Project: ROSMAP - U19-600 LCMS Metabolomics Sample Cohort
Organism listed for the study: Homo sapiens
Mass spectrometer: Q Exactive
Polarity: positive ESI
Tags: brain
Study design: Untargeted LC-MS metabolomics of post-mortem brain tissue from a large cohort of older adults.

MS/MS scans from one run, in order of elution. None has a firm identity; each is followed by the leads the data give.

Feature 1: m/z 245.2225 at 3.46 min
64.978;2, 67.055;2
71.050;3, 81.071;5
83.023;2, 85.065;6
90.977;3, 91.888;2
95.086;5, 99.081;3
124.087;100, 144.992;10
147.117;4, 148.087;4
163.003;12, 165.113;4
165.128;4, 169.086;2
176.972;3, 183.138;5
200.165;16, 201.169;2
Precursor loses C2H7N to 200.165. Low-mass fragments fit 85.065 C5H9O+.

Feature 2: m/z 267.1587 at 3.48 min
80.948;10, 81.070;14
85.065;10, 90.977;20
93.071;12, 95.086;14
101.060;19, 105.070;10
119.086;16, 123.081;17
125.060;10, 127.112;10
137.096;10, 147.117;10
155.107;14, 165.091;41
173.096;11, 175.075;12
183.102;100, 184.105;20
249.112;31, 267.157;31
Ion formula C15H23O4+; adduct and structure open. This scan alone may not settle the call. (p = 0.94).
Chance of each structure for C15H22O4 [M+H]+: CC1=COC2OC3(C)CCC4C(C)CCC1C24OO3 0.14; CCC(C)C(=O)OC1CC2CC1CC21COC(=O)C1 0.05; Leptospermone, CC(C)CC(=O)C1C(=O)C(C)(C)C(=O)C(C)(C)C1=O 0.04; Deoxyartemisinin, CC1CCC2C(C)C(=O)OC3OC4(C)CCC1C32O4 0.03; CC(C)C1C2=C(OC1O)C(C)(C)C(=O)C(C)(C)C2=O 0.03; none of these 0.71
Peaks: 81.070 = C6H9+ (loss of C9H14O4); 85.065 = C5H9O+ (loss of C10H14O3); 93.071 = C7H9+ (loss of C8H14O4); 95.086 = C7H11+ (loss of C8H12O4); 101.060 = C5H9O2+ (loss of C10H14O2); 105.070 = C8H9+ (loss of C7H14O4); 119.086 = C9H11+ (loss of C6H12O4); 123.081 = C8H11O+ (loss of C7H12O3); 125.060 = C7H9O2+ (loss of C8H14O2); 127.112 = C8H15O+ (loss of C7H8O3); 137.096 = C9H13O+ (loss of C6H10O3); 147.117 = C11H15+ (loss of C4H8O4); 155.107 = C9H15O2+ (loss of C6H8O2); 165.091 = C10H13O2+ (loss of C5H10O2); 173.096 = C12H13O+ (loss of C3H10O3); 183.102 = C10H15O3+ (loss of C5H8O); 267.157 = C15H23O4+ (precursor)

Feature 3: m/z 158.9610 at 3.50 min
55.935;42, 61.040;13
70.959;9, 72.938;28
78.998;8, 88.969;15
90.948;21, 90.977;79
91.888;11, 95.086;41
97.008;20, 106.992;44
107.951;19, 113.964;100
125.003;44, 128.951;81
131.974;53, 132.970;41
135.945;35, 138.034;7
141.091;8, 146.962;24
Reads as inorganic or metal-containing ion. (p = 0.80)

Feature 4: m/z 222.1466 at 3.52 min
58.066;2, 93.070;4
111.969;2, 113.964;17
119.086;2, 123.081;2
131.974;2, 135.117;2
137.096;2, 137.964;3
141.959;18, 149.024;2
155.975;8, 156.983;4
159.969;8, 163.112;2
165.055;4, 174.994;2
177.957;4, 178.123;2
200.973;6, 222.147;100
Ion formula C11H21NNaO2+; adduct and structure open. Another ion of the same compound would help confirm this.

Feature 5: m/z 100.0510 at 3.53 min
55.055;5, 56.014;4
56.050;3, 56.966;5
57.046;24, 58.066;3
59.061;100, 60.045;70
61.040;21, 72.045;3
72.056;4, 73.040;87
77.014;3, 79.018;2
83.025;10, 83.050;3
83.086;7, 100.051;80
Precursor loses NH3 to 83.025, HCN to 73.040, HNCO to 57.046. Low-mass fragments fit 83.025 C3H3N2O+.

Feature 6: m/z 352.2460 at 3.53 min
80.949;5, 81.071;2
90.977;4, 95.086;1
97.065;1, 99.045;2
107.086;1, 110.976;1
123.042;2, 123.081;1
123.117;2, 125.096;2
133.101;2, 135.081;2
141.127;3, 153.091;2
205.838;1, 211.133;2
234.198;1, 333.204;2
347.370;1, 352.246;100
Best ion formula, uncertain: C18H35NNaO4+. Another ion of the same compound would help confirm this. (p = 0.76).
Peaks: 81.071 = C6H9+; 95.086 = C7H11+; 97.065 = C6H9O+; 99.045 = C5H7O2+; 107.086 = C8H11+; 123.042 = C5H8NaO2+; 123.081 = C8H11O+; 123.117 = C9H15+; 125.096 = C8H13O+; 133.101 = C10H13+; 135.081 = C9H11O+; 141.127 = C9H17O+; 153.091 = C9H13O2+ (loss of C9H22NNaO2); 211.133 = C12H19O3+ (loss of C6H16NNaO); 234.198 = C16H26O+•; 352.246 = C18H35NNaO4+ (precursor)

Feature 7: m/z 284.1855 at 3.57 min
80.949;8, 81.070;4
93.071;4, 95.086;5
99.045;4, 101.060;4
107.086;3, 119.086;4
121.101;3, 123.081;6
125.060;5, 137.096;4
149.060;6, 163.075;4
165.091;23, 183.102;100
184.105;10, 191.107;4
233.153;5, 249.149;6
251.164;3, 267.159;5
Likely formula C15H22O4 ([M+NH4]+, ion C15H26NO4+). (p = 0.85).
Peaks: 81.070 = C6H9+; 95.086 = C7H11+ (loss of C8H15NO4); 101.060 = C5H9O2+ (loss of C10H17NO2); 123.081 = C8H11O+ (loss of C7H15NO3); 125.060 = C7H9O2+ (loss of C8H17NO2); 137.096 = C9H13O+ (loss of C6H13NO3); 149.060 = C9H9O2+ (loss of C6H17NO2); 165.091 = C10H13O2+ (loss of C5H13NO2); 183.102 = C10H15O3+ (loss of C5H11NO); 191.107 = C12H15O2+ (loss of C3H11NO2); 249.149 = C15H21O3+ (loss of H2O + NH3); 267.159 = C15H23O4+ (loss of NH3)

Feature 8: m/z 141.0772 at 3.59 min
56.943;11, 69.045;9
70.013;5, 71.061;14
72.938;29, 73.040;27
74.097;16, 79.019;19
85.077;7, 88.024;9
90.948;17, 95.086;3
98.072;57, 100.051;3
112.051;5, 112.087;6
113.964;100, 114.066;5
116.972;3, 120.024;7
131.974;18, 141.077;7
Best ion formula, uncertain: C5H9N4O+. Some main peaks are unassigned, so the spectrum may be mixed.

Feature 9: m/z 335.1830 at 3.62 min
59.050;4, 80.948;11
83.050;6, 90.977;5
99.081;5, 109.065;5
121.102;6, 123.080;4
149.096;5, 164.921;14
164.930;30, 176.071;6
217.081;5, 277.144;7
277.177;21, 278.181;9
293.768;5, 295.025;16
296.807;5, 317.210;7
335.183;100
Ion formula C17H28NaO5+; adduct and structure open. Another ion of the same compound would help confirm this.

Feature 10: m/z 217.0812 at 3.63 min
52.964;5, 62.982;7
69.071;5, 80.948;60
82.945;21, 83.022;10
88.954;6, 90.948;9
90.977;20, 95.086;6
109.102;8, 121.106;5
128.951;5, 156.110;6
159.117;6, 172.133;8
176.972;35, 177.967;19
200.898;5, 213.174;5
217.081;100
No confident match or formula.

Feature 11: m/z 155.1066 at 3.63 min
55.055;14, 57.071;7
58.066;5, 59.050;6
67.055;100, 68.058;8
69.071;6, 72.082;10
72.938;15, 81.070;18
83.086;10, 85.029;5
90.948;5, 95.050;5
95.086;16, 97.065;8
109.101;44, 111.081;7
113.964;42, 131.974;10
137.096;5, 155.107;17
Likely formula C9H14O2 ([M+H]+, ion C9H15O2+). (p = 0.90).
Peaks: 55.055 = C4H7+ (loss of C5H8O2); 57.071 = C4H9+ (loss of C5H6O2); 59.050 = C3H7O+ (loss of C6H8O); 67.055 = C5H7+ (loss of C4H8O2); 69.071 = C5H9+ (loss of C4H6O2); 81.070 = C6H9+ (loss of C3H6O2); 83.086 = C6H11+ (loss of C3H4O2); 85.029 = C4H5O2+ (loss of C5H10); 95.050 = C6H7O+ (loss of C3H8O); 95.086 = C7H11+ (loss of C2H4O2); 97.065 = C6H9O+ (loss of C3H6O); 109.101 = C8H13+ (loss of CH2O2); 111.081 = C7H11O+ (loss of C2H4O); 137.096 = C9H13O+ (loss of H2O); 155.107 = C9H15O2+ (precursor)

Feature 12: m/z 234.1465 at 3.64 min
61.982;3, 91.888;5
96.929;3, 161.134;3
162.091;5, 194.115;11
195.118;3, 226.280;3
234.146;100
Ion formula C12H21NNaO2+; adduct and structure open. Another ion of the same compound would help confirm this.

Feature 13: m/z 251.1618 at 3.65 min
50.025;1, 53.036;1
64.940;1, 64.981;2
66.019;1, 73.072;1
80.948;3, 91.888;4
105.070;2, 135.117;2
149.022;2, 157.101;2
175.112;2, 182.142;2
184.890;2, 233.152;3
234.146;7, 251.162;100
Best ion formula, uncertain: C13H24NaO3+. This scan alone may not settle the call.

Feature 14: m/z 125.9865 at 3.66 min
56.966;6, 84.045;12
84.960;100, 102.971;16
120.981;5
Likely calcium adduct ion: CaC3H4NO2+. (p = 0.65)

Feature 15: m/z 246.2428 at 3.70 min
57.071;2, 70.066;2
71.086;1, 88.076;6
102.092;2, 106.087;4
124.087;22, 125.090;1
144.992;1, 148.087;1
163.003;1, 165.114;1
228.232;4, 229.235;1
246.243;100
Ion formula C14H32NO2+; adduct and structure open.
